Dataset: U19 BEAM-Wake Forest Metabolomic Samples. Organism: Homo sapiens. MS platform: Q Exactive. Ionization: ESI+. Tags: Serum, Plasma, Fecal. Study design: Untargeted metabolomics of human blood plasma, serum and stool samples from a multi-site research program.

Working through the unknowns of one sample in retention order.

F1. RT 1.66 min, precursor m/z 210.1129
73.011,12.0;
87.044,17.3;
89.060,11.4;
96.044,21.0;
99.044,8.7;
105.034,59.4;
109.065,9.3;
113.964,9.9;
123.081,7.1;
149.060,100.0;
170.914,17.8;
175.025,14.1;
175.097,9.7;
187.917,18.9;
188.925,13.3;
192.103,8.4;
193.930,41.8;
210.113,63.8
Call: Best ion formula, uncertain: C11H16NO3+.
Candidates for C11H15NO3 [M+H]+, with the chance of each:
- 0.25 N,N-bis(2-hydroxyethyl)benzamide, O=C(c1ccccc1)N(CCO)CCO
- 0.75 none of these
Assigned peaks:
- m/z 210.113 C11H16NO3+ (precursor)
- m/z 192.103 C11H14NO2+ (H2O lost)
- m/z 149.060 C9H9O2+ (C2H7NO lost)
- m/z 123.081 C8H11O+ (C3H5NO2 lost)
- m/z 109.065 C7H9O+
- m/z 105.034 C7H5O+
- m/z 99.044 C5H7O2+
- m/z 96.044 C5H6NO+
- m/z 87.044 C4H7O2+

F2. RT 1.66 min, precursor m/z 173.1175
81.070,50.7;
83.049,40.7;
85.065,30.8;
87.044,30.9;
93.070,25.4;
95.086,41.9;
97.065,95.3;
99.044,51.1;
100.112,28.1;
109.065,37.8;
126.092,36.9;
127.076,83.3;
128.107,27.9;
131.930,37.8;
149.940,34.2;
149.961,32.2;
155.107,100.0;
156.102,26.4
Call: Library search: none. No formula scored well. Precursor loses H2O to 155.107, C2H6O to 127.076. By mass alone: 155.107 C9H15O2+, 128.107 C7H14NO+, 127.076 C7H11O2+, 126.092 C7H12NO+, 100.112 C6H14N+, 99.044 C5H7O2+, 97.065 C6H9O+, 95.086 C7H11+, 87.044 C4H7O2+, 85.065 C5H9O+, 83.049 C5H7O+, 81.070 C6H9+.

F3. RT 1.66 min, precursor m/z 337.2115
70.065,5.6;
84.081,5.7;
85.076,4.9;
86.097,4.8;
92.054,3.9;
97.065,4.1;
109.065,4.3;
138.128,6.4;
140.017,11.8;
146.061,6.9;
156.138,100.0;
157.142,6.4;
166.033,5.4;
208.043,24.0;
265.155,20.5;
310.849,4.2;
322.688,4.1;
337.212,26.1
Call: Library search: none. No formula scored well. By mass alone: 156.138 C9H18NO+, 138.128 C9H16N+, 84.081 C5H10N+, 70.065 C4H8N+.

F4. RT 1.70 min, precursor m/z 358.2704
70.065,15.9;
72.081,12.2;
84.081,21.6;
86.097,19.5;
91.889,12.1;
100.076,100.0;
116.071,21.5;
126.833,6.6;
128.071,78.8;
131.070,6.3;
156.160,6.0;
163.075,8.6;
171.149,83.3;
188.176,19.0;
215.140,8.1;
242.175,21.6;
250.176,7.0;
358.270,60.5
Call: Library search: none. Candidate ion formulas, none certain: C18H36N3O4+ 0.85. Top candidate: [M+H]+ of C18H35N3O4. Under C18H36N3O4+: fragments: 250.176 C10H24N3O4+, 242.175 C13H24NO3+, 215.140 C10H19N2O3+, 188.176 C9H22N3O+, 171.149 C9H19N2O+, 163.075 C10H11O2+, 131.070 C6H11O3+, 128.071 C6H10NO2+, 116.071 C5H10NO2+, 100.076 C5H10NO+, 86.097 C5H12N+, 84.081 C5H10N+, 72.081 C4H10N+, 70.065 C4H8N+.

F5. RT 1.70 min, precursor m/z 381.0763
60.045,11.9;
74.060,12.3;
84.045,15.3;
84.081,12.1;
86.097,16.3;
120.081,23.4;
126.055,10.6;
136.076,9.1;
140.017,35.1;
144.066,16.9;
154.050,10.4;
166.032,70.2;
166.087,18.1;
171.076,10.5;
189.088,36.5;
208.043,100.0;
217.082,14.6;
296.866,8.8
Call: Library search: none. No formula scored well. By mass alone: 171.076 C7H11N2O3+, 166.087 C9H12NO2+, 154.050 C7H8NO3+, 144.066 C6H10NO3+, 136.076 C8H10NO+, 126.055 C6H8NO2+, 120.081 C8H10N+, 86.097 C5H12N+, 84.081 C5H10N+, 84.045 C4H6NO+, 74.060 C3H8NO+, 60.045 C2H6NO+. Often a marker: 120.081 (phenylalanine immonium), 86.097 (leucine or isoleucine immonium), 84.045 (glutamate or glutamine fragment); isomers are possible.

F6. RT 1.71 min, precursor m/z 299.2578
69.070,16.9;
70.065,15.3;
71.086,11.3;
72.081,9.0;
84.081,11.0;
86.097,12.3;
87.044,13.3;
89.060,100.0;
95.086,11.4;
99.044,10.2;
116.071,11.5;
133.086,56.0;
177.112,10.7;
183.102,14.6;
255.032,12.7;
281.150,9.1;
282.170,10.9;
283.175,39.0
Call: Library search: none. No formula scored well. By mass alone: 133.086 C6H13O3+, 99.044 C5H7O2+, 95.086 C7H11+, 89.060 C4H9O2+, 87.044 C4H7O2+, 86.097 C5H12N+, 84.081 C5H10N+, 72.081 C4H10N+, 71.086 C5H11+, 70.065 C4H8N+, 69.070 C5H9+. Often a marker: 133.086 (polyethylene glycol unit), 89.060 (polyethylene glycol unit), 70.065 (proline immonium); isomers are possible.

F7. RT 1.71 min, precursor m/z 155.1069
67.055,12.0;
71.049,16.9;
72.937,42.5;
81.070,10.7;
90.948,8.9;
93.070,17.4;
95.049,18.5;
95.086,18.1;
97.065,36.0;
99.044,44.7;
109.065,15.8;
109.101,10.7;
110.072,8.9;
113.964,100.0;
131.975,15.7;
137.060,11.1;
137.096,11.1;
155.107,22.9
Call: Ion C9H15O2+, likely [M+H]+ of C9H14O2; structure open.
Assigned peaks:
- m/z 155.107 C9H15O2+ (precursor)
- m/z 137.096 C9H13O+ (H2O lost)
- m/z 109.101 C8H13+ (CH2O2 lost)
- m/z 109.065 C7H9O+ (C2H6O lost)
- m/z 99.044 C5H7O2+ (C4H8 lost)
- m/z 97.065 C6H9O+ (C3H6O lost)
- m/z 95.086 C7H11+ (C2H4O2 lost)
- m/z 95.049 C6H7O+ (C3H8O lost)
- m/z 93.070 C7H9+ (C2H6O2 lost)
- m/z 81.070 C6H9+ (C3H6O2 lost)
- m/z 71.049 C4H7O+ (C5H8O lost)
- m/z 67.055 C5H7+ (C4H8O2 lost)

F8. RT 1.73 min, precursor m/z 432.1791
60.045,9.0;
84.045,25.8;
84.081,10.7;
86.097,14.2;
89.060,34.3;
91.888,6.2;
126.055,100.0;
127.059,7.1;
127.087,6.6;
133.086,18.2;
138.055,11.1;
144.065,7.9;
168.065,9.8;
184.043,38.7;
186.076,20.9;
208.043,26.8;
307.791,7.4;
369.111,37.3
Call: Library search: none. No formula scored well. By mass alone: 168.065 C8H10NO3+, 144.065 C6H10NO3+, 138.055 C7H8NO2+, 133.086 C6H13O3+, 127.087 C6H11N2O+, 126.055 C6H8NO2+, 89.060 C4H9O2+, 86.097 C5H12N+, 84.081 C5H10N+, 84.045 C4H6NO+, 60.045 C2H6NO+. Often a marker: 133.086 (polyethylene glycol unit), 89.060 (polyethylene glycol unit), 84.045 (glutamate or glutamine fragment); isomers are possible.

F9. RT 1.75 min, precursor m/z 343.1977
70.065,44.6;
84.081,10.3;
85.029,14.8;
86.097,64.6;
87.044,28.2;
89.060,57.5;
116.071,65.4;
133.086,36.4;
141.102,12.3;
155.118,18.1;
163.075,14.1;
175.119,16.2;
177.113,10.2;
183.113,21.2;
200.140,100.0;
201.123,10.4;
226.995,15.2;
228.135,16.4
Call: Ion C15H27N4O5+, likely [M+H]+ of C15H26N4O5; structure open.
Assigned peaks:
- m/z 228.135 C10H18N3O3+
- m/z 201.123 C9H17N2O3+
- m/z 200.140 C9H18N3O2+
- m/z 183.113 C9H15N2O2+
- m/z 177.113 C8H17O4+
- m/z 175.119 C6H15N4O2+
- m/z 163.075 C10H11O2+
- m/z 155.118 C8H15N2O+
- m/z 141.102 C7H13N2O+
- m/z 133.086 C6H13O3+
- m/z 116.071 C5H10NO2+
- m/z 89.060 C4H9O2+
- m/z 87.044 C4H7O2+
- m/z 86.097 C5H12N+
- m/z 85.029 C4H5O2+
- m/z 84.081 C5H10N+
- m/z 70.065 C4H8N+

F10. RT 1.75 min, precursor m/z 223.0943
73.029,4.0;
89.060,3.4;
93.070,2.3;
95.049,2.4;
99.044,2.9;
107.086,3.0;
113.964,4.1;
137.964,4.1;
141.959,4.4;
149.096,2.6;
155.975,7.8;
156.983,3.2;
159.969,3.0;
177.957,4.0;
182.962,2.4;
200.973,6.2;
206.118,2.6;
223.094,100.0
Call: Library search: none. No formula scored well. By mass alone: 107.086 C8H11+, 99.044 C5H7O2+, 95.049 C6H7O+, 93.070 C7H9+, 89.060 C4H9O2+, 73.029 C3H5O2+. Often a marker: 89.060 (polyethylene glycol unit); isomers are possible.

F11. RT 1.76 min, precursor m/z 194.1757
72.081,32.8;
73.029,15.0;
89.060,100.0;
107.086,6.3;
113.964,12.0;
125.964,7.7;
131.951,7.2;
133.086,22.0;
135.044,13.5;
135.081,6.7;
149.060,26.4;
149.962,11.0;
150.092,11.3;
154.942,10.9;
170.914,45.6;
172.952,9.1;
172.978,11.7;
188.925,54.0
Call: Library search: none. No formula scored well.

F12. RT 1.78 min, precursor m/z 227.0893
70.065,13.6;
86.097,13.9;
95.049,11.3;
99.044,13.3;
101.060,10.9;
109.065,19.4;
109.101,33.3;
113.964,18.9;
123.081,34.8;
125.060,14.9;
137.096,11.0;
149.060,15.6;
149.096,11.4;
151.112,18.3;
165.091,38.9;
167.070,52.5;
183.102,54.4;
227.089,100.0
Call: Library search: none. No formula scored well. By mass alone: 101.060 C5H9O2+, 99.044 C5H7O2+, 70.065 C4H8N+. Often a marker: 70.065 (proline immonium); isomers are possible.

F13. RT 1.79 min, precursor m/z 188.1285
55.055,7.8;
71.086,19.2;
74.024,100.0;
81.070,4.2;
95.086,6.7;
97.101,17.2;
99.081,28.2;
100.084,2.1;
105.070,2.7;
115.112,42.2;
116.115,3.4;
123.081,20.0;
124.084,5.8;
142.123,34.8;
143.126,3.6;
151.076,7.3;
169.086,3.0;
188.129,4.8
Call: [M+H]+ of C9H17NO3, probably 2-amino-4-oxononanoic acid, CCCCCC(=O)CC(N)C(=O)O. Class: Carboxylic acids and derivatives.
Candidates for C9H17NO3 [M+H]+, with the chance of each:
- 0.70 2-amino-4-oxononanoic acid, CCCCCC(=O)CC(N)C(=O)O
- 0.30 none of these
Assigned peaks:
- m/z 188.129 C9H18NO3+ (precursor)
- m/z 142.123 C8H16NO+ (CH2O2 lost)
- m/z 123.081 C8H11O+ (CH7NO2 lost)
- m/z 115.112 C7H15O+ from *CC(=O)CCCCC
- m/z 99.081 C6H11O+ from *C(=O)CCCCC
- m/z 97.101 C7H13+ (C2H5NO3 lost)
- m/z 95.086 C7H11+ (C2H7NO3 lost)
- m/z 81.070 C6H9+
- m/z 74.024 C2H4NO2+
- m/z 71.086 C5H11+ from *CCCCC
- m/z 55.055 C4H7+

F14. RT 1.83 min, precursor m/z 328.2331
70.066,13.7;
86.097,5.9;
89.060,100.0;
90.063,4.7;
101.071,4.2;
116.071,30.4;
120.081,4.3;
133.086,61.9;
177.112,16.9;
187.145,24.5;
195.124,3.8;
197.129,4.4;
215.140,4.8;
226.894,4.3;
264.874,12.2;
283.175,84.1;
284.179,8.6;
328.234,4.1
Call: Best ion formula, uncertain: C14H34NO7+.
Assigned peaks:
- m/z 328.234 C14H34NO7+ (precursor)
- m/z 283.175 C12H27O7+ (C2H7N lost)
- m/z 177.112 C8H17O4+
- m/z 133.086 C6H13O3+
- m/z 89.060 C4H9O2+

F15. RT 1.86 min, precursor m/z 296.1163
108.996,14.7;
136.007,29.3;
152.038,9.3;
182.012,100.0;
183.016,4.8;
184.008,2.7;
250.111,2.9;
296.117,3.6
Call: Ion C11H22NO6S+, likely [M+H]+ of C11H21NO6S; structure open. Class: Carboxylic acids and derivatives.
Candidates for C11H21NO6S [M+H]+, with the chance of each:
- 0.19 CCCCCC(=O)CC(NCCS(=O)(=O)O)C(=O)O (in silico)
- 0.81 none of these
Assigned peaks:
- m/z 296.117 C11H22NO6S+ (precursor)
- m/z 182.012 C4H8NO5S+
- m/z 152.038 C4H10NO3S+
- m/z 136.007 C3H6NO3S+
- m/z 108.996 C2H5O3S+

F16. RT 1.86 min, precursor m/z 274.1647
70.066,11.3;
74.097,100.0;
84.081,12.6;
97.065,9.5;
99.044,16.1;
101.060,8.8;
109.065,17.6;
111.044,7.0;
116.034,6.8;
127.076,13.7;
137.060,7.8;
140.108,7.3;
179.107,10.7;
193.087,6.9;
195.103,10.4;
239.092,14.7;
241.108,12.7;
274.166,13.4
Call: Best ion formula, uncertain: C13H24NO5+.
Assigned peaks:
- m/z 274.166 C13H24NO5+ (precursor)
- m/z 195.103 C11H15O3+ (C2H9NO2 lost)
- m/z 193.087 C11H13O3+ (C2H11NO2 lost)
- m/z 179.107 C11H15O2+ (C2H9NO3 lost)
- m/z 140.108 C8H14NO+
- m/z 137.060 C8H9O2+
- m/z 127.076 C7H11O2+
- m/z 116.034 C4H6NO3+
- m/z 111.044 C6H7O2+
- m/z 109.065 C7H9O+
- m/z 101.060 C5H9O2+
- m/z 99.044 C5H7O2+
- m/z 97.065 C6H9O+
- m/z 84.081 C5H10N+
- m/z 74.097 C4H12N+
- m/z 70.066 C4H8N+

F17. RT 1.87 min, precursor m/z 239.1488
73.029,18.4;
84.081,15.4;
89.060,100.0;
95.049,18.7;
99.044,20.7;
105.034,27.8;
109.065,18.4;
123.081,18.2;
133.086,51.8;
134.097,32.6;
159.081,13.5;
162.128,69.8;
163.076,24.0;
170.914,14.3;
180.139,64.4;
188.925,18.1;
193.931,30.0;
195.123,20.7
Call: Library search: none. No formula scored well. By mass alone: 134.097 C9H12N+, 133.086 C6H13O3+, 89.060 C4H9O2+, 84.081 C5H10N+. Often a marker: 133.086 (polyethylene glycol unit), 89.060 (polyethylene glycol unit), 84.081 (lysine or pipecolate immonium); isomers are possible.

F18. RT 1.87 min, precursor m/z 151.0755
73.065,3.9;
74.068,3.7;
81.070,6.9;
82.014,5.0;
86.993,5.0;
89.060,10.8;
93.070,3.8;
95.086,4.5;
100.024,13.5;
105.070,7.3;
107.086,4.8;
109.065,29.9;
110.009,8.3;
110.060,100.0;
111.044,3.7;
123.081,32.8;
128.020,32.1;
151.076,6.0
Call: Ion C9H11O2+, likely [M+H]+ of C9H10O2; structure open. Much of the strong signal is not assigned to this ion.

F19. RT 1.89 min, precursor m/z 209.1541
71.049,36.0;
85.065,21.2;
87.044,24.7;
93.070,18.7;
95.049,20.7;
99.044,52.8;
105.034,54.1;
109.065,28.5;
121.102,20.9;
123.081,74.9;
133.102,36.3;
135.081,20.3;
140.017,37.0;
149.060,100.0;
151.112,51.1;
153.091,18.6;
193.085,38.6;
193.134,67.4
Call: Ion C13H21O2+, likely [M+H]+ of C13H20O2; structure open.
Assigned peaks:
- m/z 153.091 C9H13O2+ (C4H8 lost)
- m/z 151.112 C10H15O+ (C3H6O lost)
- m/z 135.081 C9H11O+ (C4H10O lost)
- m/z 133.102 C10H13+ (C3H8O2 lost)
- m/z 123.081 C8H11O+ (C5H10O lost)
- m/z 121.102 C9H13+ (C4H8O2 lost)
- m/z 109.065 C7H9O+
- m/z 105.034 C7H5O+
- m/z 99.044 C5H7O2+
- m/z 95.049 C6H7O+
- m/z 93.070 C7H9+
- m/z 87.044 C4H7O2+
- m/z 85.065 C5H9O+
- m/z 71.049 C4H7O+

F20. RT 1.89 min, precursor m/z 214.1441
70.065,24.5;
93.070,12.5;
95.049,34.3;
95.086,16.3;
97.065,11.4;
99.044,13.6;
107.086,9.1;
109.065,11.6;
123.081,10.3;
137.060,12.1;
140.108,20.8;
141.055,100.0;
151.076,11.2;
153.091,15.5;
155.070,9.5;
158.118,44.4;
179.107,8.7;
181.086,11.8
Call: Best ion formula, uncertain: C11H20NO3+.
Assigned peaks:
- m/z 179.107 C11H15O2+ (H2O + NH3 lost)
- m/z 158.118 C8H16NO2+ (C3H4O lost)
- m/z 155.070 C8H11O3+ (C3H9N lost)
- m/z 153.091 C9H13O2+ (C2H7NO lost)
- m/z 151.076 C9H11O2+ (C2H9NO lost)
- m/z 141.055 C7H9O3+ (C4H11N lost)
- m/z 137.060 C8H9O2+ (C3H11NO lost)
- m/z 123.081 C8H11O+ (C3H9NO2 lost)
- m/z 109.065 C7H9O+
- m/z 107.086 C8H11+
- m/z 99.044 C5H7O2+
- m/z 97.065 C6H9O+
- m/z 95.086 C7H11+
- m/z 95.049 C6H7O+
- m/z 93.070 C7H9+

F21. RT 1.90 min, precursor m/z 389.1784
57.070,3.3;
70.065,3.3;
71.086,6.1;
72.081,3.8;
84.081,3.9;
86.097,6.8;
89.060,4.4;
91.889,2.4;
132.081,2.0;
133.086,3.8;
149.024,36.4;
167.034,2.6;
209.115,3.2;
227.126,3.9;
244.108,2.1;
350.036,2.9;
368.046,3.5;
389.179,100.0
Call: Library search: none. No formula scored well. Precursor loses C6H10O5 to 227.126. By mass alone: 133.086 C6H13O3+, 132.081 C9H10N+, 89.060 C4H9O2+, 86.097 C5H12N+, 84.081 C5H10N+, 72.081 C4H10N+, 71.086 C5H11+, 70.065 C4H8N+, 57.070 C4H9+. Often a marker: 86.097 (leucine or isoleucine immonium); isomers are possible.

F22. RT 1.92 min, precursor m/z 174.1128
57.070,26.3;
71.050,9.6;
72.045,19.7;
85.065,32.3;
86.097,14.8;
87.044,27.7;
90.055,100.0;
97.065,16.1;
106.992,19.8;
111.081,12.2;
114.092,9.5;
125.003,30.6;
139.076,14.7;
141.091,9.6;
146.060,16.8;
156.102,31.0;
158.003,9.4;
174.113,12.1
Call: Ion formula C8H16NO3+; adduct and structure open. A better scan would help confirm this.
Assigned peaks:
- m/z 174.113 C8H16NO3+ (precursor)
- m/z 156.102 C8H14NO2+ (H2O lost)
- m/z 139.076 C8H11O2+ (H2O + NH3 lost)
- m/z 114.092 C6H12NO+ (C2H4O2 lost)
- m/z 111.081 C7H11O+ (CH5NO2 lost)
- m/z 97.065 C6H9O+ (C2H7NO2 lost)
- m/z 90.055 C3H8NO2+ (C5H8O lost)
- m/z 87.044 C4H7O2+ (C4H9NO lost)
- m/z 86.097 C5H12N+ (C3H4O3 lost)
- m/z 85.065 C5H9O+ (C3H7NO2 lost)
- m/z 72.045 C3H6NO+
- m/z 71.050 C4H7O+
- m/z 57.070 C4H9+

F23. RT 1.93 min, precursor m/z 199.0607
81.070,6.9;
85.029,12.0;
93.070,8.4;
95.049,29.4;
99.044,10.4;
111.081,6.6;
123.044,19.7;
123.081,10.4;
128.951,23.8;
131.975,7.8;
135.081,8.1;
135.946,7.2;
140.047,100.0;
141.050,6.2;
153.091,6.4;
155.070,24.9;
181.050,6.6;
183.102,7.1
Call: Tentatively Syringic acid, COc1cc(C(=O)O)cc(OC)c1O or a related isomer (C9H10O5, [M+H]+).
Candidates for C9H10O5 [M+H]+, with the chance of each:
- 0.27 Syringic acid, COc1cc(C(=O)O)cc(OC)c1O
- 0.12 3-Hydroxy-4,5-dimethoxybenzoic acid, COc1cc(C(=O)O)cc(O)c1OC
- 0.61 none of these
Assigned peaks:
- m/z 181.050 C9H9O4+ (H2O lost)
- m/z 155.070 C8H11O3+ (CO2 lost)
- m/z 140.047 C7H8O3+•
- m/z 123.044 C7H7O2+ (C2H4O3 lost)
- m/z 111.081 C7H11O+ (C2O4 lost)
- m/z 99.044 C5H7O2+
- m/z 95.049 C6H7O+
- m/z 93.070 C7H9+
- m/z 85.029 C4H5O2+
- m/z 81.070 C6H9+

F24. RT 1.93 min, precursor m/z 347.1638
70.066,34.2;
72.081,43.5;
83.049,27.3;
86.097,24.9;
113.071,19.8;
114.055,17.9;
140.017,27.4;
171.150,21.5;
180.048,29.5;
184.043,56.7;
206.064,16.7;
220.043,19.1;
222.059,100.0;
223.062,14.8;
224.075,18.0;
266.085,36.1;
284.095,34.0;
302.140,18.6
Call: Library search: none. Candidate ion formulas, none certain: C15H27N2O5S+ 0.14. By mass alone: 171.150 C9H19N2O+, 114.055 C5H8NO2+, 113.071 C5H9N2O+, 86.097 C5H12N+, 83.049 C5H7O+, 72.081 C4H10N+, 70.066 C4H8N+. Often a marker: 86.097 (leucine or isoleucine immonium), 70.066 (proline immonium); isomers are possible.

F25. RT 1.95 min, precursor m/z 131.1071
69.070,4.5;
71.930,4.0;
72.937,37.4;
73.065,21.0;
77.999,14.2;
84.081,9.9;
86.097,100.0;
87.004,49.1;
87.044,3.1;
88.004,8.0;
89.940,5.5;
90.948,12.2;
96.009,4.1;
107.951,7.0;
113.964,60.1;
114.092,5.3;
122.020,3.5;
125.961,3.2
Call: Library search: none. No formula scored well. By mass alone: 86.097 C5H12N+, 84.081 C5H10N+, 73.065 C4H9O+. Often a marker: 86.097 (leucine or isoleucine immonium); isomers are possible.
